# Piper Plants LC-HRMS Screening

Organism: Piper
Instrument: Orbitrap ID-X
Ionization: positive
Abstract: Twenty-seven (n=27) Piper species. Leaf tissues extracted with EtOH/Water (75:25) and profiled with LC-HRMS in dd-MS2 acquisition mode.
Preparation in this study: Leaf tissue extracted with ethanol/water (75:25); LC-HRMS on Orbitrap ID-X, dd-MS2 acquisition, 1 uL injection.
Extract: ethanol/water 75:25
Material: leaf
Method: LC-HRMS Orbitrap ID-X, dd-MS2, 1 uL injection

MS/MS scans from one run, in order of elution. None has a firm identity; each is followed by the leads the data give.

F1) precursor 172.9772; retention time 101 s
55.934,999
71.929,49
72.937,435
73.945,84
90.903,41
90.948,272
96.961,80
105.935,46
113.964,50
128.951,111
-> Reads as inorganic or metal-containing ion.

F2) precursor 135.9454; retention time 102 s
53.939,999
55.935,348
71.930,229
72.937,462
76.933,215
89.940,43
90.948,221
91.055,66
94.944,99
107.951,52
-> Reads as inorganic or metal-containing ion.

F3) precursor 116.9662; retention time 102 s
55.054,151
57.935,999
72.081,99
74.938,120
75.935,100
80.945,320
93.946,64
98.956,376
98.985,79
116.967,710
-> Reads as inorganic or metal-containing ion.

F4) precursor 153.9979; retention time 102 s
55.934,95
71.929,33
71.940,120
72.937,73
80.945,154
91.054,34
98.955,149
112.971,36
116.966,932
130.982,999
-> Reads as inorganic or metal-containing ion.

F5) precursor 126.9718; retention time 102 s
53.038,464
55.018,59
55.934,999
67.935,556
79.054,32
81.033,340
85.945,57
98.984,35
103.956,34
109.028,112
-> Probably not a sample metabolite as such: iron adduct ion, FeC3H5NO+.

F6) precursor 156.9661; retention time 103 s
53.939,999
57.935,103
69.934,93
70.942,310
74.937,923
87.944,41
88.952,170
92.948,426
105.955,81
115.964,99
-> Reads as inorganic or metal-containing ion.

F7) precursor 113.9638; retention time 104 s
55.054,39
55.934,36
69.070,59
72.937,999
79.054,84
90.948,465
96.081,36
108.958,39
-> Probably not a sample metabolite as such: iron adduct ion, FeC2H4NO+.

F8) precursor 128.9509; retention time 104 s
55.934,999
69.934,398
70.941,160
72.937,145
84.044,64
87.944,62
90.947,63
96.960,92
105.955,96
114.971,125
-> Reads as inorganic or metal-containing ion.

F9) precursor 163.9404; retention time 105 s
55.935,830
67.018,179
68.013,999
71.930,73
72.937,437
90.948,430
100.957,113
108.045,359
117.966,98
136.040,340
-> Probably not a sample metabolite as such: iron adduct ion, FeC2H4O5+.

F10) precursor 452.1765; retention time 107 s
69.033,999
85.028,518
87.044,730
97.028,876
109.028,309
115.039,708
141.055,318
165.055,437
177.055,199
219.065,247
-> Tentatively COc1cc(OC2OC(COC3OCC(O)(CO)C3O)C(O)C(O)C2O)ccc1O or a related isomer (C18H26O12, [M+NH4]+).
Annotated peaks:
  219.065 = C12H11O4+
  177.055 = C10H9O3+
  165.055 = C9H9O3+
  141.055 = C7H9O3+
  115.039 = C5H7O3+
  109.028 = C6H5O2+
  97.028 = C5H5O2+
  87.044 = C4H7O2+
  85.028 = C4H5O2+
  69.033 = C4H5O+
Chance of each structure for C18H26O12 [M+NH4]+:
  COc1cc(OC2OC(COC3OCC(O)(CO)C3O)C(O)C(O)C2O)ccc1O 0.32
  COc1cc(OC2OC(CO)C(O)C(O)C2OC2OCC(O)(CO)C2O)ccc1O 0.05
  something else 0.63

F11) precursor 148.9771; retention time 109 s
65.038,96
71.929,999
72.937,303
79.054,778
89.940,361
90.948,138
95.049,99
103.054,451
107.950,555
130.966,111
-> Reads as inorganic or metal-containing ion.

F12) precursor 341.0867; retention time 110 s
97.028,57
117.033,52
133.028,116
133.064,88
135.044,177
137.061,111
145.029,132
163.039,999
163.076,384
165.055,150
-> C15H17O9+; most likely C15H16O9 as [M+H]+. No structure assigned.
Annotated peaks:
  165.055 = C9H9O3+
  163.076 = C10H11O2+
  163.039 = C9H7O3+
  145.029 = C9H5O2+
  135.044 = C8H7O2+
  133.064 = C9H9O+
  133.028 = C8H5O2+
  117.033 = C8H5O+
  97.028 = C5H5O2+

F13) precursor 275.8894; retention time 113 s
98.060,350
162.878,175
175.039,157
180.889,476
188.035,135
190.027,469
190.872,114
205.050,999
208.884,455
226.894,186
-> Not annotated.

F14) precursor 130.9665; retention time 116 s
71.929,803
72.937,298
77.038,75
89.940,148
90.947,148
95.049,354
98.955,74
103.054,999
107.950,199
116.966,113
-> Reads as inorganic or metal-containing ion. A better scan would help confirm this.

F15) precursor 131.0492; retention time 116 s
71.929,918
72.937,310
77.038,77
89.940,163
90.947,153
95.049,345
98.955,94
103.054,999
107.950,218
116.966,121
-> The ion is C9H7O+. Much of the strong signal is not assigned to this ion.

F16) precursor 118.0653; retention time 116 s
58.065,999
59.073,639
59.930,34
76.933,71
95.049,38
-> The ion is C8H8N+.

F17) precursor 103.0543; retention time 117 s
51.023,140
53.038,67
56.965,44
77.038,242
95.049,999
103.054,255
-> The ion is C8H7+. Much of the strong signal is not assigned to this ion.

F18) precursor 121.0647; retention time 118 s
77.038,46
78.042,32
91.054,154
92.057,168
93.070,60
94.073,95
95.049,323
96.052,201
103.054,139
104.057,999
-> The ion is C8H9O+. Much of the strong signal is not assigned to this ion.

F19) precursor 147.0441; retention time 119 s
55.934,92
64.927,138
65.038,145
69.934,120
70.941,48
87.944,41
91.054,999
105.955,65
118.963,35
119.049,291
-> The ion is C9H7O2+. A better scan would help confirm this.
Annotated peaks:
  119.049 = C8H7O+ loss of CO
  91.054 = C7H7+ loss of C2O2
  65.038 = C5H5+ loss of C4H2O2

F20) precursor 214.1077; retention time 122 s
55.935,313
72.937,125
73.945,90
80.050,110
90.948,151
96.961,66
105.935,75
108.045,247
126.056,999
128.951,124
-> The ion is C10H16NO4+. A better scan would help confirm this.
Annotated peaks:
  126.056 = C6H8NO2+ loss of C4H8O2
  108.045 = C6H6NO+
  80.050 = C5H6N+

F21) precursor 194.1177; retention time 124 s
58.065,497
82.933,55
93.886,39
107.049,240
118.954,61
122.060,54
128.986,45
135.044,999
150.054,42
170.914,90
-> Tentatively (4-carboxyphenyl)methyl-trimethylazanium, C[N+](C)(C)Cc1ccc(C(=O)O)cc1 or a related isomer (C11H16NO2, [M]+).
Annotated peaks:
  150.054 = C8H8NO2+ loss of C3H8
  135.044 = C8H7O2+ loss of C3H9N
  122.060 = C7H8NO+ loss of C4H8O
  107.049 = C7H7O+ loss of C4H9NO
  58.065 = C3H8N+
Chance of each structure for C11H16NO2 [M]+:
  (4-carboxyphenyl)methyl-trimethylazanium, C[N+](C)(C)Cc1ccc(C(=O)O)cc1 0.34
  (3-carboxyphenyl)methyl-trimethylazanium, C[N+](C)(C)Cc1cccc(C(=O)O)c1 0.06
  something else 0.60

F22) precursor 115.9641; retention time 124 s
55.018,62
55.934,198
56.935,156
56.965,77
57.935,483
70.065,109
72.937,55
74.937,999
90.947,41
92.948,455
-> Probably not a sample metabolite as such: nickel adduct ion, NiC2H4NO+.

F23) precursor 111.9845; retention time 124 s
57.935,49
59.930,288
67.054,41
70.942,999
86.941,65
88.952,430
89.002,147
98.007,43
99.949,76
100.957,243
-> Reads as inorganic or metal-containing ion.

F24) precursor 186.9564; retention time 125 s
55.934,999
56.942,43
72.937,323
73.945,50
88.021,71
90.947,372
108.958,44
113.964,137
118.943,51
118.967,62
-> Reads as inorganic or metal-containing ion.

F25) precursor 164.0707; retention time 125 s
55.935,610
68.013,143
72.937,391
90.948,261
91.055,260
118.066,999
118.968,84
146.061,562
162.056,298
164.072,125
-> The ion is C9H10NO2+. This ion alone may not settle the call.

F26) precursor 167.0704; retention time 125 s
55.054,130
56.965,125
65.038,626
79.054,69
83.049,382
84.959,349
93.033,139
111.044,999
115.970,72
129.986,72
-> C9H11O3+; most likely C9H10O3 as [M+H]+. No structure assigned.
Annotated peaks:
  111.044 = C6H7O2+ loss of C3H4O
  93.033 = C6H5O+ loss of C3H6O2
  83.049 = C5H7O+ loss of C4H4O2
  79.054 = C6H7+ loss of C3H4O3
  65.038 = C5H5+
  55.054 = C4H7+
Chance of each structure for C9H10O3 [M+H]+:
  3-Ethoxy-4-hydroxybenzaldehyde, CCOc1cc(C=O)ccc1O 0.11
  something else 0.89

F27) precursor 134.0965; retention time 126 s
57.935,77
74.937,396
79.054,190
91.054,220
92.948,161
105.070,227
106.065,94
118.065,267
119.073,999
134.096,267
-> Likely Halostachine, CNCC(O)c1ccccc1 (C9H13NO, [M+H-H2O]+).
Annotated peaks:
  134.096 = precursor
  119.073 = C8H9N+•
  118.065 = C8H8N+ loss of CH4
  106.065 = C7H8N+ loss of C2H4
  105.070 = C8H9+ loss of CH3N
  91.054 = C7H7+ benzyl/tropylium
  79.054 = C6H7+ loss of C3H5N
Chance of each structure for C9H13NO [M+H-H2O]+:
  Halostachine, CNCC(O)c1ccccc1 0.77
  something else 0.23

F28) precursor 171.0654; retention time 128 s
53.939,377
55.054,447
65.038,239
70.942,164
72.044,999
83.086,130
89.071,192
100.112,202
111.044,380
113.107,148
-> Ion formula probably C8H11O4+. Much of the strong signal is not assigned to this ion.

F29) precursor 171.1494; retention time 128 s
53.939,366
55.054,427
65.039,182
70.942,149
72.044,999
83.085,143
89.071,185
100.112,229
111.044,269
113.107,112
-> C9H19N2O+; most likely C9H18N2O as [M+H]+. No structure assigned.
Annotated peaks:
  113.107 = C6H13N2+ loss of C3H6O
  100.112 = C6H14N+ loss of C3H5NO
  89.071 = C3H9N2O+ loss of C6H10
  83.085 = C6H11+ loss of C3H8N2O
  72.044 = C3H6NO+ loss of C6H13N
  65.039 = C5H5+
  55.054 = C4H7+
Chance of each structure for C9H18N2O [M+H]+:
  3-Cyclohexyl-1,1-dimethylurea, CN(C)C(=O)NC1CCCCC1 0.34
  something else 0.66

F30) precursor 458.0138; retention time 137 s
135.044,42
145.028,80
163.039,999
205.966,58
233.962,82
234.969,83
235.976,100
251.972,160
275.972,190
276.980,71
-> Reads as inorganic or metal-containing ion.

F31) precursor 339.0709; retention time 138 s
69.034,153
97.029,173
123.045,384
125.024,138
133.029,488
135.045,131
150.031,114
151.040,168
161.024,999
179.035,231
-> The ion is C15H15O9+. This ion alone may not settle the call.
Annotated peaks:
  151.040 = C8H7O3+
  150.031 = C8H6O3+•
  133.029 = C8H5O2+
  125.024 = C6H5O3+
  123.045 = C7H7O2+
  97.029 = C5H5O2+
  69.034 = C4H5O+

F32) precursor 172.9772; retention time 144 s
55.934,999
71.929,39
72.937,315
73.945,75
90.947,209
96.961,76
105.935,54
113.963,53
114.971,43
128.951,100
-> Reads as inorganic or metal-containing ion.

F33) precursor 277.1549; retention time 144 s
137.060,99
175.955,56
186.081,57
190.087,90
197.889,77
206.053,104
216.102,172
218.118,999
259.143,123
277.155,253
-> Ion formula probably C15H21N2O3+.
Annotated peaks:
  277.155 = precursor
  259.143 = C15H19N2O2+ loss of H2O
  218.118 = C13H16NO2+ loss of C2H5NO
  216.102 = C13H14NO2+ loss of C2H7NO
  190.087 = C11H12NO2+ loss of C4H9NO
  137.060 = C8H9O2+

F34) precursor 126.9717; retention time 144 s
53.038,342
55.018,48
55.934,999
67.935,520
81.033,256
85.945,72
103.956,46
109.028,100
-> Probably not a sample metabolite as such: iron adduct ion, FeC3H5NO+.
